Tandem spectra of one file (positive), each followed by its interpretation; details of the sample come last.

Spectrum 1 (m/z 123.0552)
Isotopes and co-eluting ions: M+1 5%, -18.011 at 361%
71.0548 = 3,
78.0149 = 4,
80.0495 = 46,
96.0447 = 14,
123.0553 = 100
Mass differences fit HCN to 96.0447, HNCO to 80.0495. [M+H]+ of C6H6N2O; a weak lead is Isonicotinamide, NC(=O)c1ccncc1 or something close to it. Retention time: 24.4 min. Energy setting: 53.
Chance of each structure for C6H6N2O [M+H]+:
Nicotinamide, NC(=O)c1cccnc1 0.30
Isonicotinamide, NC(=O)c1ccncc1 0.30
something else 0.40

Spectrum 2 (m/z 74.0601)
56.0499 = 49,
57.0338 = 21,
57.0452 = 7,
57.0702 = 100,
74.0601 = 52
Mass differences fit H2O to 56.0499. Composition C3H8NO+; not identified further. This scan alone may not settle the call. The spectrum may be mixed. Retention time: 24.4 min. Energy setting: 53.

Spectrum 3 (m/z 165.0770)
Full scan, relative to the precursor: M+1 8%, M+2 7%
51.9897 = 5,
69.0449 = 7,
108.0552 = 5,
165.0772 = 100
C7H9N4O+; most likely C7H8N4O as [M+H]+. No structure assigned. Retention time: 24.4 min. Energy setting: 53.
Chance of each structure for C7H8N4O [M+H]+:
6H-purin-6-one, 1,9-dihydro-1,9-dimethyl-, Cn1cnc2c(ncn2C)c1=O 0.36
3,7-dimethylpurin-2-one, Cn1cnc2c1cnc(=O)n2C 0.08
3,6-dimethyl-2H-pyrazolo[4,3-d]pyrimidin-7-one, Cc1[nH]nc2c(=O)n(C)cnc12 0.03
something else 0.53

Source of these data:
Instrument: Thermo Q Exactive Orbitrap
Sample: run type: pooled QC; chromatography: HILIC; Merck SeQuant ZIC-HILIC (150 x 2.1 mm, 5 µm); sample source: Quality Control; treatment group: Quality Control
Project: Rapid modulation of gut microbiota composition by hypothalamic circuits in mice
